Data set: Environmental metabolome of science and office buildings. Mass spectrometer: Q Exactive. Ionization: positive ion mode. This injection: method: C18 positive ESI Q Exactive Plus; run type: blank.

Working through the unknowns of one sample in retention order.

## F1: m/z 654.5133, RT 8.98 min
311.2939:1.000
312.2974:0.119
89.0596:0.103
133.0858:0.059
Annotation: Likely CCCCCCCCCCCCCCCCCC(=O)OCCOCCOCCOCCOCCOCCOCCOCCO or a close isomer (C34H68O10, [M+NH4]+). Likely class: Fatty Acyls.
Ranked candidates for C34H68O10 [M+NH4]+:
CCCCCCCCCCCCCCCCCC(=O)OCCOCCOCCOCCOCCOCCOCCOCCO (0.74)
something else (0.26)
Peak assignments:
311.2939: C20H39O2+

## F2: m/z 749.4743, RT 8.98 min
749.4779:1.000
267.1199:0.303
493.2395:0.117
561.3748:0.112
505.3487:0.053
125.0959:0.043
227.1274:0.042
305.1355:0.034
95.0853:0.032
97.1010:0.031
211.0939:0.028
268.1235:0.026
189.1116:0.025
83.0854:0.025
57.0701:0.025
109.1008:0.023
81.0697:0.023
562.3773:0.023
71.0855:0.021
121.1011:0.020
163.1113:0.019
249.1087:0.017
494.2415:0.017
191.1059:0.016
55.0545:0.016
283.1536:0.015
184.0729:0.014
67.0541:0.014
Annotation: By mass alone: 163.1113 C11H15O+, 121.1011 C9H13+, 109.1008 C8H13+, 97.1010 C7H13+, 95.0853 C7H11+, 83.0854 C6H11+, 81.0697 C6H9+, 71.0855 C5H11+, 57.0701 C4H9+, 55.0545 C4H7+.

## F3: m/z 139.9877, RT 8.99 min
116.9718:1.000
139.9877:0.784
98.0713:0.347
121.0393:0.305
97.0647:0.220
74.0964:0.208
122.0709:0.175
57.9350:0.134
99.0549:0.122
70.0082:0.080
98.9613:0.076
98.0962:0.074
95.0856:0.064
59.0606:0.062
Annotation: Likely inorganic or metal-containing ion. This scan alone may not settle the call.

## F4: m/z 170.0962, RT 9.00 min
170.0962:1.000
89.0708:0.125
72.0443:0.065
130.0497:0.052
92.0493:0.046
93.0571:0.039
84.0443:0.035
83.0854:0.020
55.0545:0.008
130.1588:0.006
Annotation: The ion is C12H12N+. Possibly formed in the source.

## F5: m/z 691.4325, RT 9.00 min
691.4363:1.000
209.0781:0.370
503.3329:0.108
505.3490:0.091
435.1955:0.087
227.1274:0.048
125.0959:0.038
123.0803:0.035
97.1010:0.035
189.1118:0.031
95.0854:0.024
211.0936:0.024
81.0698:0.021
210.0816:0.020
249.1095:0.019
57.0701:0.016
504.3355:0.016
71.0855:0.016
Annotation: By mass alone: 123.0803 C8H11O+, 97.1010 C7H13+, 95.0854 C7H11+, 81.0698 C6H9+.

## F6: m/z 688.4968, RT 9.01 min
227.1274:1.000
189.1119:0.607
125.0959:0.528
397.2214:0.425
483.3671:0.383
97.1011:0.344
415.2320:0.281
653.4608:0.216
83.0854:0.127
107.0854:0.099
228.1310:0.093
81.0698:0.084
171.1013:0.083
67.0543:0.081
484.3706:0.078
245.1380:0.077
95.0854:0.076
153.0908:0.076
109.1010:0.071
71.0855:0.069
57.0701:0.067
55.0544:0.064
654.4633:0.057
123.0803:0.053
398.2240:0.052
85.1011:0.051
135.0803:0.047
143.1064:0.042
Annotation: Best ion formula, uncertain: C37H70NO10+.
Peak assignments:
55.0544: C4H7+
57.0701: C4H9+
67.0543: C5H7+
71.0855: C5H11+
81.0698: C6H9+
83.0854: C6H11+
85.1011: C6H13+
95.0854: C7H11+
97.1011: C7H13+
107.0854: C8H11+
109.1010: C8H13+
123.0803: C8H11O+
135.0803: C9H11O+
143.1064: C8H15O2+
153.0908: C9H13O2+
171.1013: C9H15O3+
189.1119: C9H17O4+
227.1274: C12H19O4+
245.1380: C12H21O5+
415.2320: C21H35O8+
483.3671: C28H51O6+
653.4608: C37H65O9+ (H2O + NH3 lost)

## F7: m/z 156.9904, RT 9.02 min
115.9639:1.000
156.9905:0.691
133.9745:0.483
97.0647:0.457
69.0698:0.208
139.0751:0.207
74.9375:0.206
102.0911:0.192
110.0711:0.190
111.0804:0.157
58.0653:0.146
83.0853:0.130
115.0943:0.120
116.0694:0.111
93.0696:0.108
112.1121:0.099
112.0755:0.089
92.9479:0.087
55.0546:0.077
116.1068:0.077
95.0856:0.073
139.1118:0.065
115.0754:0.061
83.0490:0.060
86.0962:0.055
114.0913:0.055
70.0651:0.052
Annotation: Not annotated.

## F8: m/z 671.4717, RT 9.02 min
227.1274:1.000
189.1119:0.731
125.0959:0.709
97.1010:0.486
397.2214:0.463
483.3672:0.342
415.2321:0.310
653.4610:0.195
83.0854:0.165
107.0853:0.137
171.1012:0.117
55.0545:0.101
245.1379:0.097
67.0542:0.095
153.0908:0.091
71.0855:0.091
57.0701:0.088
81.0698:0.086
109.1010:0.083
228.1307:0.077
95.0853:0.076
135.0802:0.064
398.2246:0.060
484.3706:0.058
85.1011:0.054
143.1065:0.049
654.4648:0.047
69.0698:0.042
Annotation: Best ion formula, uncertain: C37H67O10+.
Peak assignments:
55.0545: C4H7+
57.0701: C4H9+
67.0542: C5H7+
69.0698: C5H9+
71.0855: C5H11+
81.0698: C6H9+
83.0854: C6H11+
85.1011: C6H13+
95.0853: C7H11+
97.1010: C7H13+
107.0853: C8H11+
109.1010: C8H13+
135.0802: C9H11O+
143.1065: C8H15O2+
153.0908: C9H13O2+
171.1012: C9H15O3+
189.1119: C9H17O4+
227.1274: C12H19O4+
245.1379: C12H21O5+
397.2214: C21H33O7+
415.2321: C21H35O8+
483.3672: C28H51O6+
653.4610: C37H65O9+ (H2O lost)

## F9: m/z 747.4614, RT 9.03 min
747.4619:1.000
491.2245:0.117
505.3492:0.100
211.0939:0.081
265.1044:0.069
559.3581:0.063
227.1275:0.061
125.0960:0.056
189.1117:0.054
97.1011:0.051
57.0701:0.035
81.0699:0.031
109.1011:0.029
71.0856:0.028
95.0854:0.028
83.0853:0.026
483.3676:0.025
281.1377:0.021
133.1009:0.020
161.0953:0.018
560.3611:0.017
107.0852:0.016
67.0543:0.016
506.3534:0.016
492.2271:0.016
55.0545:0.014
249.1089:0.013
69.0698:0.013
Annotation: By mass alone: 133.1009 C10H13+, 109.1011 C8H13+, 107.0852 C8H11+, 97.1011 C7H13+, 95.0854 C7H11+, 83.0853 C6H11+, 81.0699 C6H9+, 71.0856 C5H11+, 69.0698 C5H9+, 67.0543 C5H7+, 57.0701 C4H9+, 55.0545 C4H7+.

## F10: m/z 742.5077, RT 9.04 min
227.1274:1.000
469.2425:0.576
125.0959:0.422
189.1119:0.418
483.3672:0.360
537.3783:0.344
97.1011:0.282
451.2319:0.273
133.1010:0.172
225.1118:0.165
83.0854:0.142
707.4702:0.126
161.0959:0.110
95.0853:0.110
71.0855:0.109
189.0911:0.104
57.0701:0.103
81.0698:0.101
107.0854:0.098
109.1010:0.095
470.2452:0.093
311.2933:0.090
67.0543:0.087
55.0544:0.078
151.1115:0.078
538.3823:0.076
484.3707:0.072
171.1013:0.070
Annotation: Mass differences fit H2O + NH3 to 707.4702. By mass alone: 171.1013 C9H15O3+, 151.1115 C10H15O+, 133.1010 C10H13+, 109.1010 C8H13+, 107.0854 C8H11+, 97.1011 C7H13+, 95.0853 C7H11+, 83.0854 C6H11+, 81.0698 C6H9+, 71.0855 C5H11+, 67.0543 C5H7+, 57.0701 C4H9+, 55.0544 C4H7+. Candidate ion formulas, none certain: C40H72NO11+ 0.41.

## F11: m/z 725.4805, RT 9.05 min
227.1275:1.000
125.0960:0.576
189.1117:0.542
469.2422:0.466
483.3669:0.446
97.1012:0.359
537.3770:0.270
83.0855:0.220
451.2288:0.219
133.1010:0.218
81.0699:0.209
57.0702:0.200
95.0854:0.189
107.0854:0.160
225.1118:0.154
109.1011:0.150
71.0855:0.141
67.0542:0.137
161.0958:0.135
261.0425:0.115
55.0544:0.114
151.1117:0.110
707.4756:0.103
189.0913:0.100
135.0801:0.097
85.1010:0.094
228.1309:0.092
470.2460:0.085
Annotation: Best ion formula, uncertain: C38H70NaO11+. Another ion of the same compound would help confirm this.
Peak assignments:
55.0544: C4H7+
57.0702: C4H9+
67.0542: C5H7+
71.0855: C5H11+
81.0699: C6H9+
83.0855: C6H11+
85.1010: C6H13+
95.0854: C7H11+
97.1012: C7H13+
107.0854: C8H11+
109.1011: C8H13+
133.1010: C10H13+
135.0801: C9H11O+
151.1117: C10H15O+
161.0958: C11H13O+
189.0913: C12H13O2+
189.1117: C9H17O4+
225.1118: C12H17O4+
227.1275: C12H19O4+
451.2288: C22H36NaO8+
469.2422: C22H38NaO9+

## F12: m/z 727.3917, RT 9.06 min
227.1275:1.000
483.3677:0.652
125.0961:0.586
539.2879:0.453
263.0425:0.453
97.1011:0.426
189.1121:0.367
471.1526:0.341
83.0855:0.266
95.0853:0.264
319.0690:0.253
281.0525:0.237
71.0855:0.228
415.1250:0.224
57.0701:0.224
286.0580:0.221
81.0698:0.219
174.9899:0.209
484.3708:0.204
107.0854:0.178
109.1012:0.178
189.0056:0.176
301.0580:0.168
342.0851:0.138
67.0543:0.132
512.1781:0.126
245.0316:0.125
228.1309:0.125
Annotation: By mass alone: 109.1012 C8H13+, 107.0854 C8H11+, 97.1011 C7H13+, 95.0853 C7H11+, 83.0855 C6H11+, 81.0698 C6H9+, 71.0855 C5H11+, 67.0543 C5H7+, 57.0701 C4H9+.

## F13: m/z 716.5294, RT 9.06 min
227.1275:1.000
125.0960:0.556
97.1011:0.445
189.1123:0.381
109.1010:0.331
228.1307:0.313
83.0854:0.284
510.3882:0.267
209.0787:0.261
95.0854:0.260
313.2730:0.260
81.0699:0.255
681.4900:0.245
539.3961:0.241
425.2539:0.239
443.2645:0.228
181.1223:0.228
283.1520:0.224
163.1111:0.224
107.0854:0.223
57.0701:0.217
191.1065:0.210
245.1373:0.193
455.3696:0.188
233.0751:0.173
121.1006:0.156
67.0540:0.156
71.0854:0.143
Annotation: Best ion formula, uncertain: C39H74NO10+.
Peak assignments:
57.0701: C4H9+
67.0540: C5H7+
71.0854: C5H11+
81.0699: C6H9+
83.0854: C6H11+
95.0854: C7H11+
97.1011: C7H13+
107.0854: C8H11+
109.1010: C8H13+
121.1006: C9H13+
163.1111: C11H15O+
181.1223: C11H17O2+
189.1123: C9H17O4+
191.1065: C12H15O2+
227.1275: C12H19O4+
245.1373: C12H21O5+
313.2730: C19H37O3+
443.2645: C23H39O8+

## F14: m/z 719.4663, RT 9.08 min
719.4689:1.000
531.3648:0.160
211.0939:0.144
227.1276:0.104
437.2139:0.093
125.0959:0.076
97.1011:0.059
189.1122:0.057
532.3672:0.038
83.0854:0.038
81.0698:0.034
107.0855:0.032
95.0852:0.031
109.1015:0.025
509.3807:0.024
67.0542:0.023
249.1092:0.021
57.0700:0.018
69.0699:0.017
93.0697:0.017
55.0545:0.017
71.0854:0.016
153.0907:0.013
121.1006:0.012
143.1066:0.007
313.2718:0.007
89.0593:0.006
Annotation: By mass alone: 121.1006 C9H13+, 109.1015 C8H13+, 107.0855 C8H11+, 97.1011 C7H13+, 95.0852 C7H11+, 93.0697 C7H9+, 83.0854 C6H11+, 81.0698 C6H9+, 71.0854 C5H11+, 69.0699 C5H9+, 67.0542 C5H7+, 57.0700 C4H9+, 55.0545 C4H7+.

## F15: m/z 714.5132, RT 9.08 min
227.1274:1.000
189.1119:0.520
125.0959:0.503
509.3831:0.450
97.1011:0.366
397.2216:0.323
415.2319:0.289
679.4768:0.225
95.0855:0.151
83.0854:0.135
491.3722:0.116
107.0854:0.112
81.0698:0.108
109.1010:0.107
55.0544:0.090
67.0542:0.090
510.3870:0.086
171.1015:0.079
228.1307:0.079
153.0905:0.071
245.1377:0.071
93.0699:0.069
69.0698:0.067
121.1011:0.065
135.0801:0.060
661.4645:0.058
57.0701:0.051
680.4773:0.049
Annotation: Best ion formula, uncertain: C39H72NO10+.
Peak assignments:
55.0544: C4H7+
57.0701: C4H9+
67.0542: C5H7+
69.0698: C5H9+
81.0698: C6H9+
83.0854: C6H11+
93.0699: C7H9+
95.0855: C7H11+
97.1011: C7H13+
107.0854: C8H11+
109.1010: C8H13+
121.1011: C9H13+
135.0801: C9H11O+
153.0905: C9H13O2+
171.1015: C9H15O3+
189.1119: C9H17O4+
227.1274: C12H19O4+
245.1377: C12H21O5+
397.2216: C21H33O7+
415.2319: C21H35O8+
491.3722: C30H51O5+
509.3831: C30H53O6+
661.4645: C39H65O8+ (2 H2O + NH3 lost)
679.4768: C39H67O9+ (H2O + NH3 lost)

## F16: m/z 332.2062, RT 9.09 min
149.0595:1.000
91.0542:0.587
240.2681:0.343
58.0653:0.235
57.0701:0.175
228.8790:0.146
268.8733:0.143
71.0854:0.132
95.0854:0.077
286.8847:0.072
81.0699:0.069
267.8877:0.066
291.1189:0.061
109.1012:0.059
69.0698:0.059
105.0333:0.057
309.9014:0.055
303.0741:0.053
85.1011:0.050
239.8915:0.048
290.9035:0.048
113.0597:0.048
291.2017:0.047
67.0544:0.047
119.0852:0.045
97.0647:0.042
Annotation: Best ion formula, uncertain: C16H30NO6+. The call may need more than this one scan.
Peak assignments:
57.0701: C4H9+
58.0653: C3H8N+
67.0544: C5H7+
69.0698: C5H9+
71.0854: C5H11+
81.0699: C6H9+
85.1011: C6H13+
91.0542: C7H7+
95.0854: C7H11+
97.0647: C6H9O+
105.0333: C7H5O+
109.1012: C8H13+
113.0597: C6H9O2+
119.0852: C9H11+
149.0595: C9H9O2+

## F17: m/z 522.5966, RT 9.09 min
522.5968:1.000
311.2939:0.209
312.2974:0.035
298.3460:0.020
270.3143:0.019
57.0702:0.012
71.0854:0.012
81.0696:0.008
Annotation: Best ion formula, uncertain: C36H76N+.

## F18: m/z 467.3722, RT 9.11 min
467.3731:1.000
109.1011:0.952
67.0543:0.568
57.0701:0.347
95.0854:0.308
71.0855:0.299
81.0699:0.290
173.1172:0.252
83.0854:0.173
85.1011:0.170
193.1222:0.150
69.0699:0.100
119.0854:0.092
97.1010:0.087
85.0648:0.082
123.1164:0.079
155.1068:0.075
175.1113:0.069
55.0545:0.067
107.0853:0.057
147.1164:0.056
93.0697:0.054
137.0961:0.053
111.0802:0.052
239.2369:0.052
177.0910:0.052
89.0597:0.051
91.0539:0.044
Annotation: Best ion formula, uncertain: C28H51O5+.
Peak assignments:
55.0545: C4H7+
57.0701: C4H9+
67.0543: C5H7+
69.0699: C5H9+
71.0855: C5H11+
81.0699: C6H9+
83.0854: C6H11+
85.0648: C5H9O+
85.1011: C6H13+
91.0539: C7H7+
93.0697: C7H9+
95.0854: C7H11+
97.1010: C7H13+
107.0853: C8H11+
109.1011: C8H13+
111.0802: C7H11O+
119.0854: C9H11+
123.1164: C9H15+
137.0961: C9H13O+
147.1164: C11H15+
155.1068: C9H15O2+
173.1172: C9H17O3+
175.1113: C12H15O+
177.0910: C11H13O2+
193.1222: C12H17O2+
239.2369: C16H31O+
467.3731: precursor

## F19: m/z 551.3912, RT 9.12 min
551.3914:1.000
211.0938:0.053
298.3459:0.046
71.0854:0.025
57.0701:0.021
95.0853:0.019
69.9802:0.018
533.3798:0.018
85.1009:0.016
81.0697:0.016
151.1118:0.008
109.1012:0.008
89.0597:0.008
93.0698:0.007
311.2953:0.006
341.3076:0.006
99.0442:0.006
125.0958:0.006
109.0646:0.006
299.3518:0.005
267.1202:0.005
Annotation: Best ion formula, uncertain: C30H56NaO7+.
Peak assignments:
57.0701: C4H9+
71.0854: C5H11+
81.0697: C6H9+
85.1009: C6H13+
93.0698: C7H9+
95.0853: C7H11+
99.0442: C5H7O2+
109.0646: C7H9O+
109.1012: C8H13+
151.1118: C10H15O+
211.0938: C9H16NaO4+
267.1202: C12H20NaO5+
311.2953: C20H39O2+
533.3798: C30H54NaO6+ (H2O lost)
551.3914: precursor
